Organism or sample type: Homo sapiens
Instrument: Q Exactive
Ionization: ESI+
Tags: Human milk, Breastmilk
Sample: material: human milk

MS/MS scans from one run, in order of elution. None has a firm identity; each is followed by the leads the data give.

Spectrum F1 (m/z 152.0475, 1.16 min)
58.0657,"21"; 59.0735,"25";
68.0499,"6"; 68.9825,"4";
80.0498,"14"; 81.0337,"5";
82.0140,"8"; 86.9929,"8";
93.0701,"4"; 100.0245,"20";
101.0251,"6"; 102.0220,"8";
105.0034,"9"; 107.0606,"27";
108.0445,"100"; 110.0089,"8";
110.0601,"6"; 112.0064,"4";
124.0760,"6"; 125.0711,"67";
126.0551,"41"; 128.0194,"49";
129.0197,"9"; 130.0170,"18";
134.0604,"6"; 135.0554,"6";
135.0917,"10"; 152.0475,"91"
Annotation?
Ion formula probably C6H11KNO+. This ion alone may not settle the call. Much of the strong signal is not assigned to this ion.

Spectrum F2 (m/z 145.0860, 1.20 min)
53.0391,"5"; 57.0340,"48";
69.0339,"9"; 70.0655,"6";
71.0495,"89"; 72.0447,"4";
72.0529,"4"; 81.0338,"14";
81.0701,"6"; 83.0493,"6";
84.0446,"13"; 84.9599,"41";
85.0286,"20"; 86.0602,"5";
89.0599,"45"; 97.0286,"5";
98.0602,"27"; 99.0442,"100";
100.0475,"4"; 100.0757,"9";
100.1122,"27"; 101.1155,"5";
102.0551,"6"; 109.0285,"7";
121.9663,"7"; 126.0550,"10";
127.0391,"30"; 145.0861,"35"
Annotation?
C7H13O3+; most likely C7H12O3 as [M+H]+. No structure assigned.
Peaks: m/z 53.0391 C4H5+ loss of C3H8O3 | m/z 57.0340 C3H5O+ loss of C4H8O2 | m/z 69.0339 C4H5O+ loss of C3H8O2 | m/z 71.0495 C4H7O+ loss of C3H6O2 | m/z 81.0338 C5H5O+ loss of C2H8O2 | m/z 81.0701 C6H9+ loss of CH2O2 + H2O | m/z 83.0493 C5H7O+ loss of C2H6O2 | m/z 85.0286 C4H5O2+ loss of C3H8O | m/z 89.0599 C4H9O2+ loss of C3H4O | m/z 97.0286 C5H5O2+ loss of C2H8O | m/z 99.0442 C5H7O2+ loss of C2H6O | m/z 145.0861 C7H13O3+ precursor

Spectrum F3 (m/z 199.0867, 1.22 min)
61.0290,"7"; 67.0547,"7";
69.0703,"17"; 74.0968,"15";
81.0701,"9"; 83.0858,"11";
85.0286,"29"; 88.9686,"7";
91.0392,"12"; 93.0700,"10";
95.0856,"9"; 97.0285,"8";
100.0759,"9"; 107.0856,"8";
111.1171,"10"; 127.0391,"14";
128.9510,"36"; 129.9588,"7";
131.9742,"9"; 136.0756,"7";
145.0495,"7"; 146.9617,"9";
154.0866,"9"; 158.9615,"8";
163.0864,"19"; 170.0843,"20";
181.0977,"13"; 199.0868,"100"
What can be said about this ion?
Fragments with one fitting formula: 111.1171 C8H15+, 107.0856 C8H11+, 95.0856 C7H11+, 93.0700 C7H9+, 83.0858 C6H11+, 81.0701 C6H9+, 74.0968 C4H12N+, 69.0703 C5H9+, 61.0290 C2H5O2+. No confident formula. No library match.

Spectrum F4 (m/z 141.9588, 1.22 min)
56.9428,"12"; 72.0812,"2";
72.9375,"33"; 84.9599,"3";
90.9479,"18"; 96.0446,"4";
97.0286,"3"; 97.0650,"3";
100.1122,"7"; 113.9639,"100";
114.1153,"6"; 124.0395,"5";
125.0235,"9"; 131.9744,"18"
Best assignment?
Likely inorganic or metal-containing ion.

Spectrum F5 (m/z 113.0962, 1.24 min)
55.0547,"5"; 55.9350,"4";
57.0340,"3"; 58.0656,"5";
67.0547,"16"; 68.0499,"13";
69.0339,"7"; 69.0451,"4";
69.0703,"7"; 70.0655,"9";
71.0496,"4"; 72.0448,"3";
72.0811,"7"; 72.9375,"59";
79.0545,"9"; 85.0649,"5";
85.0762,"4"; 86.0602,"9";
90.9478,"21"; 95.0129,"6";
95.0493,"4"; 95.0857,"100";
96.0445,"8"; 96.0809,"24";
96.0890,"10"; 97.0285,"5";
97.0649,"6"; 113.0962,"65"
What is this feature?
C7H13O+; most likely C7H12O as [M+H]+. No structure assigned.

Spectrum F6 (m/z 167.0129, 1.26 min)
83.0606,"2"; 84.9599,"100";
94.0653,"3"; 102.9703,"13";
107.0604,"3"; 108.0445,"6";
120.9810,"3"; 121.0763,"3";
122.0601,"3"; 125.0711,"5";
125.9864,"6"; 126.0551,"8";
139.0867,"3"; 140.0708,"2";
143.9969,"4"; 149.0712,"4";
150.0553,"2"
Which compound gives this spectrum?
Reads as calcium adduct ion (CaC5H7N2O2+).

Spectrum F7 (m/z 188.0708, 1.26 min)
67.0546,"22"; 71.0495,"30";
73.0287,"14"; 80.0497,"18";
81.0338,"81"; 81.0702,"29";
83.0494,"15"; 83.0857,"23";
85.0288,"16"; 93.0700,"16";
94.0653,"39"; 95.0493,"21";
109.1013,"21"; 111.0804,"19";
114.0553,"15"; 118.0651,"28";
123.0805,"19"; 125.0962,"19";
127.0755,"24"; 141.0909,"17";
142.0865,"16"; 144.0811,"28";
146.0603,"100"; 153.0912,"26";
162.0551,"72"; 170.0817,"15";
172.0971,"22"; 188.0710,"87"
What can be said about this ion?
The ion is C11H10NO2+.

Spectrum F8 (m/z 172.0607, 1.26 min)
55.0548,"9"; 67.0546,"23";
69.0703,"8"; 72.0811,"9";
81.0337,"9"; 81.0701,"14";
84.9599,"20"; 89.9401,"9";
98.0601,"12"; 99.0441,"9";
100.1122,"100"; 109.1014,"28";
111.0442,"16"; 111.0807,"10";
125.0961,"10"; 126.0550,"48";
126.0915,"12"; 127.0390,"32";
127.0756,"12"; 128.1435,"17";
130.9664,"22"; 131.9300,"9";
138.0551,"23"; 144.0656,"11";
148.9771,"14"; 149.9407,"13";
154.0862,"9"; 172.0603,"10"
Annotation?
The ion is C7H10NO4+. A better scan would help confirm this. Much of the strong signal is not assigned to this ion.

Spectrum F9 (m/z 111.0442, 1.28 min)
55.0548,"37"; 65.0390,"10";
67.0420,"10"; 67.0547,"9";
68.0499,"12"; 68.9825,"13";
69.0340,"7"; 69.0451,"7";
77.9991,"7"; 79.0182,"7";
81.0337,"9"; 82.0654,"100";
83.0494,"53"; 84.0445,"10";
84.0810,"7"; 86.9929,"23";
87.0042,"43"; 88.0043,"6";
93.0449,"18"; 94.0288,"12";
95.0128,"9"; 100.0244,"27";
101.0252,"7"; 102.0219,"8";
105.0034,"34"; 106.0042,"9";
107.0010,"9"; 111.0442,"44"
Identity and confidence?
C6H7O2+; most likely C6H6O2 as [M+H]+. No structure assigned.

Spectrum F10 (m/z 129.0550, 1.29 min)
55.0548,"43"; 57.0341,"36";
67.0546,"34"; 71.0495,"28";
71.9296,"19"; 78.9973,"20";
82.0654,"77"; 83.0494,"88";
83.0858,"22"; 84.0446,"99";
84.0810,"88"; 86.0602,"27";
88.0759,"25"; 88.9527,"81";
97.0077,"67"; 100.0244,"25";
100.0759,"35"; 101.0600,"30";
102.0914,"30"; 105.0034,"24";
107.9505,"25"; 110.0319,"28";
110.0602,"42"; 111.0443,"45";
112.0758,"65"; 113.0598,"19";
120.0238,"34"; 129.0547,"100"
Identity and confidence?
Mass differences fit H2O to 111.0443, CO to 101.0600, CH2O2 to 83.0494, C2H2O3 to 55.0548. Fragments with one fitting formula: 113.0598 C6H9O2+, 111.0443 C6H7O2+, 101.0600 C5H9O2+, 84.0446 C4H6NO+, 83.0494 C5H7O+, 71.0495 C4H7O+, 67.0546 C5H7+. No confident formula. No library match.

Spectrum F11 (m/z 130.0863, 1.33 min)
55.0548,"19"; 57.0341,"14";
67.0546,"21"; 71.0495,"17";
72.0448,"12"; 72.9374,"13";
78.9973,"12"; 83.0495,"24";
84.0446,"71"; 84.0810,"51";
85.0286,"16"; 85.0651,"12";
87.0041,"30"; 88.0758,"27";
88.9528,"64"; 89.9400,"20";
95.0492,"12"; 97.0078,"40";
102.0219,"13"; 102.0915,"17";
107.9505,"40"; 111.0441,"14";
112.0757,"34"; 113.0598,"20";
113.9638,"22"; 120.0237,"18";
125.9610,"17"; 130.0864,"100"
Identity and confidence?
C6H12NO2+; most likely C6H11NO2 as [M+H]+. No structure assigned.
Peaks: m/z 55.0548 C4H7+ loss of C2H5NO2 | m/z 57.0341 C3H5O+ loss of C3H7NO | m/z 67.0546 C5H7+ loss of CH5NO2 | m/z 71.0495 C4H7O+ loss of C2H5NO | m/z 72.0448 C3H6NO+ loss of C3H6O | m/z 83.0495 C5H7O+ loss of CH5NO | m/z 84.0446 C4H6NO+ loss of C2H6O | m/z 84.0810 C5H10N+ loss of CH2O2 | m/z 85.0286 C4H5O2+ loss of C2H7N | m/z 85.0651 C5H9O+ loss of CH3NO | m/z 88.0758 C4H10NO+ loss of C2H2O | m/z 95.0492 C6H7O+ loss of H2O + NH3 | m/z 102.0915 C5H12NO+ loss of CO | m/z 112.0757 C6H10NO+ loss of H2O | m/z 113.0598 C6H9O2+ loss of NH3 | m/z 130.0864 C6H12NO2+ precursor

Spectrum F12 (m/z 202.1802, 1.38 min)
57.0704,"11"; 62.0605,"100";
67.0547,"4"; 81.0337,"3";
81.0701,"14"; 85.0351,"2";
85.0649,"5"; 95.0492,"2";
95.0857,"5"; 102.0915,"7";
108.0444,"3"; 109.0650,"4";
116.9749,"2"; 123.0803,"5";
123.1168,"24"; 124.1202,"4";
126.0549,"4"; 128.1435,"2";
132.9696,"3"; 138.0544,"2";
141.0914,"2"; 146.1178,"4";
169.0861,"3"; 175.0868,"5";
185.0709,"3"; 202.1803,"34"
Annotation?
Tentatively 4-Hydroxy-1-(2-hydroxyethyl)-2,2,6,6-tetramethylpiperidine, CC1(C)CC(O)CC(C)(C)N1CCO or a related isomer (C11H23NO2, [M+H]+).
Peaks: m/z 57.0704 C4H9+ | m/z 62.0605 C2H8NO+ | m/z 67.0547 C5H7+ | m/z 81.0701 C6H9+ | m/z 85.0649 C5H9O+ | m/z 95.0857 C7H11+ | m/z 102.0915 C5H12NO+ | m/z 123.1168 C9H15+ loss of C2H9NO2 | m/z 146.1178 C7H16NO2+ loss of C4H8 | m/z 202.1803 C11H24NO2+ precursor
Ranked candidates for C11H23NO2 [M+H]+: 0.22 4-Hydroxy-1-(2-hydroxyethyl)-2,2,6,6-tetramethylpiperidine, CC1(C)CC(O)CC(C)(C)N1CCO | 0.07 N-(2-hydroxyethyl)nonanamide, CCCCCCCCC(=O)NCCO | 0.71 not listed

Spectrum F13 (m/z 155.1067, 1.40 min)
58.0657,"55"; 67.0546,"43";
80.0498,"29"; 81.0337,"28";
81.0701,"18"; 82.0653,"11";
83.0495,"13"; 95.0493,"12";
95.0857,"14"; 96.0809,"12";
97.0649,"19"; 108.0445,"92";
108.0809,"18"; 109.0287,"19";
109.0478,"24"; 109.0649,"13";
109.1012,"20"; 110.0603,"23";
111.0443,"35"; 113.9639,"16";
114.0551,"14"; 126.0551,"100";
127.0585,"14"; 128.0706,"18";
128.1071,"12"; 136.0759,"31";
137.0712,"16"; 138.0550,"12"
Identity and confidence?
C9H15O2+; most likely C9H14O2 as [M+H]+. No structure assigned. Much of the strong signal is not assigned to this ion.

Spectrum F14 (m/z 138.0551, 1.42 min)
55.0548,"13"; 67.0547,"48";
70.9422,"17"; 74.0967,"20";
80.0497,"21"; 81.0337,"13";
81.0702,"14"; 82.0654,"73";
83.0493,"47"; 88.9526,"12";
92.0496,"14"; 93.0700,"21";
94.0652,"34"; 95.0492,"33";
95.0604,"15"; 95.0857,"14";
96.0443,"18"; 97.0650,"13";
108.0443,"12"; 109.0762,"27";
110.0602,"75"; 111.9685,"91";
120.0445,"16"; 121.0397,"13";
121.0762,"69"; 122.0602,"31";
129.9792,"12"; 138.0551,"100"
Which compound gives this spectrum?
The ion is C7H8NO2+.
Peaks: m/z 55.0548 C4H7+ loss of C3HNO2 | m/z 67.0547 C5H7+ loss of C2HNO2 | m/z 80.0497 C5H6N+ loss of C2H2O2 | m/z 81.0337 C5H5O+ loss of C2H3NO | m/z 82.0654 C5H8N+ loss of C2O2 | m/z 83.0493 C5H7O+ loss of C2HNO | m/z 92.0496 C6H6N+ loss of CH2O2 | m/z 94.0652 C6H8N+ loss of CO2 | m/z 95.0492 C6H7O+ loss of HNCO | m/z 96.0443 C5H6NO+ loss of C2H2O | m/z 108.0443 C6H6NO+ loss of CH2O | m/z 110.0602 C6H8NO+ loss of CO | m/z 120.0445 C7H6NO+ loss of H2O | m/z 138.0551 C7H8NO2+ precursor

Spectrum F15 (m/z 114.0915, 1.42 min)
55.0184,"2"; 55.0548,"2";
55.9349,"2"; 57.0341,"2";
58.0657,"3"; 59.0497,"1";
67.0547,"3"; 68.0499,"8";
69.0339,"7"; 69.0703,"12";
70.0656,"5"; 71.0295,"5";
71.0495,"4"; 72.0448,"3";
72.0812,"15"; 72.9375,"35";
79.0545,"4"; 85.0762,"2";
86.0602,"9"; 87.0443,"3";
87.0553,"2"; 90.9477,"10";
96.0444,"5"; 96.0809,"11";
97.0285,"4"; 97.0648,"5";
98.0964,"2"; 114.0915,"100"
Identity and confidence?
C6H12NO+; most likely C6H11NO as [M+H]+. No structure assigned.
Peaks: m/z 55.0184 C3H3O+ loss of C3H9N | m/z 55.0548 C4H7+ loss of C2H5NO | m/z 57.0341 C3H5O+ loss of C3H7N | m/z 58.0657 C3H8N+ loss of C3H4O | m/z 59.0497 C3H7O+ loss of C3H5N | m/z 67.0547 C5H7+ loss of CH5NO | m/z 68.0499 C4H6N+ loss of C2H6O | m/z 69.0339 C4H5O+ loss of C2H7N | m/z 69.0703 C5H9+ loss of CH3NO | m/z 70.0656 C4H8N+ loss of C2H4O | m/z 71.0495 C4H7O+ loss of C2H5N | m/z 72.0448 C3H6NO+ loss of C3H6 | m/z 72.0812 C4H10N+ loss of C2H2O | m/z 79.0545 C6H7+ loss of H2O + NH3 | m/z 86.0602 C4H8NO+ loss of C2H4 | m/z 96.0809 C6H10N+ loss of H2O | m/z 97.0648 C6H9O+ loss of NH3 | m/z 114.0915 C6H12NO+ precursor
Ranked candidates for C6H11NO [M+H]+: 0.13 Caprolactam, OC1=NCCCCC1 | 0.05 3-iminohexan-2-one, CCCC(=N)C(C)=O | 0.82 not listed

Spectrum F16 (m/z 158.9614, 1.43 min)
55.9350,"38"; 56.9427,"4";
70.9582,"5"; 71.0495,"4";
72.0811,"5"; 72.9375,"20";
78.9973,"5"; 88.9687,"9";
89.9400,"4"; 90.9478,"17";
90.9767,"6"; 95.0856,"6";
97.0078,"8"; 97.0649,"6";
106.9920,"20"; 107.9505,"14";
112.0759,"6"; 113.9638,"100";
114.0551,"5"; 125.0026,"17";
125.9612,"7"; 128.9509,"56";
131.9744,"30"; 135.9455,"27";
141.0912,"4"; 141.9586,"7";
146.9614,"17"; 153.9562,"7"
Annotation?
Likely inorganic or metal-containing ion.

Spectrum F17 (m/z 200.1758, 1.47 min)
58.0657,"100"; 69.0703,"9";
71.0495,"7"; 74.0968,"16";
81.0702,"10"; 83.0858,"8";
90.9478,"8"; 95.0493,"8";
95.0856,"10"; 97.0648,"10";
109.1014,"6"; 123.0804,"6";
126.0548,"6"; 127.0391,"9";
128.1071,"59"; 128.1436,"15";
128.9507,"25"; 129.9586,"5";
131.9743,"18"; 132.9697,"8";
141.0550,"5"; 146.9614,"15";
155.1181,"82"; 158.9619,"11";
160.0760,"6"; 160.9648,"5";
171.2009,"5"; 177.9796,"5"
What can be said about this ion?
C10H22N3O+; most likely C10H18N2O as [M+NH4]+. No structure assigned.
Peaks: m/z 58.0657 C3H8N+ | m/z 69.0703 C5H9+ | m/z 71.0495 C4H7O+ | m/z 74.0968 C4H12N+ | m/z 81.0702 C6H9+ | m/z 83.0858 C6H11+ | m/z 95.0493 C6H7O+ | m/z 95.0856 C7H11+ | m/z 97.0648 C6H9O+ | m/z 109.1014 C8H13+ loss of C2H9N3O | m/z 128.1071 C7H14NO+ loss of C3H8N2 | m/z 128.1436 C8H18N+ loss of C2H4N2O | m/z 155.1181 C8H15N2O+ loss of C2H7N

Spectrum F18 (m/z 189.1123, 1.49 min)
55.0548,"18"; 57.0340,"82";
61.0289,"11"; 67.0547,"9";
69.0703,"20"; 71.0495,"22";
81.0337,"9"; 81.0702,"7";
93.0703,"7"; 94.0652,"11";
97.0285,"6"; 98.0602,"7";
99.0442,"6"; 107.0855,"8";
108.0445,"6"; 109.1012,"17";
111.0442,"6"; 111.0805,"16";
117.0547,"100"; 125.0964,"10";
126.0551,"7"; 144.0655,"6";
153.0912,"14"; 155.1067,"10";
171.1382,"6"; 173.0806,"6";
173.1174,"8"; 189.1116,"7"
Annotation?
C9H17O4+; most likely C9H16O4 as [M+H]+. No structure assigned.
Peaks: m/z 55.0548 C4H7+ | m/z 57.0340 C3H5O+ | m/z 61.0289 C2H5O2+ | m/z 67.0547 C5H7+ | m/z 69.0703 C5H9+ | m/z 71.0495 C4H7O+ | m/z 81.0337 C5H5O+ | m/z 81.0702 C6H9+ | m/z 93.0703 C7H9+ loss of C2H8O4 | m/z 97.0285 C5H5O2+ loss of C4H12O2 | m/z 99.0442 C5H7O2+ loss of C4H10O2 | m/z 107.0855 C8H11+ loss of CH6O4 | m/z 109.1012 C8H13+ loss of CH4O4 | m/z 111.0442 C6H7O2+ loss of C3H10O2 | m/z 111.0805 C7H11O+ loss of C2H6O3 | m/z 117.0547 C5H9O3+ loss of C4H8O | m/z 125.0964 C8H13O+ loss of CH2O2 + H2O | m/z 153.0912 C9H13O2+ loss of 2 H2O | m/z 173.0806 C8H13O4+ loss of CH4 | m/z 189.1116 C9H17O4+ precursor

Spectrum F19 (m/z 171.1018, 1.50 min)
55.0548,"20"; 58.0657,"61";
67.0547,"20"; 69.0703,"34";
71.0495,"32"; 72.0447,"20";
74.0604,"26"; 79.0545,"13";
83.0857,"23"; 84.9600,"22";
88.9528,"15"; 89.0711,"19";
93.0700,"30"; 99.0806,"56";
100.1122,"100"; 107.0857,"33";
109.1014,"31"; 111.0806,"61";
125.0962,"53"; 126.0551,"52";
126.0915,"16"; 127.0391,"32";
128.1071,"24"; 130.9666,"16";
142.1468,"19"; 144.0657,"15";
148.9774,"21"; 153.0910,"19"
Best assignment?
C9H15O3+; most likely C9H14O3 as [M+H]+. No structure assigned.
Peaks: m/z 55.0548 C4H7+ | m/z 67.0547 C5H7+ | m/z 69.0703 C5H9+ | m/z 71.0495 C4H7O+ | m/z 79.0545 C6H7+ loss of C3H8O3 | m/z 83.0857 C6H11+ loss of C3H4O3 | m/z 93.0700 C7H9+ loss of C2H6O3 | m/z 99.0806 C6H11O+ loss of C3H4O2 | m/z 107.0857 C8H11+ loss of CH2O2 + H2O | m/z 109.1014 C8H13+ loss of CH2O3 | m/z 111.0806 C7H11O+ loss of C2H4O2 | m/z 125.0962 C8H13O+ loss of CH2O2 | m/z 127.0391 C6H7O3+ loss of C3H8 | m/z 153.0910 C9H13O2+ loss of H2O
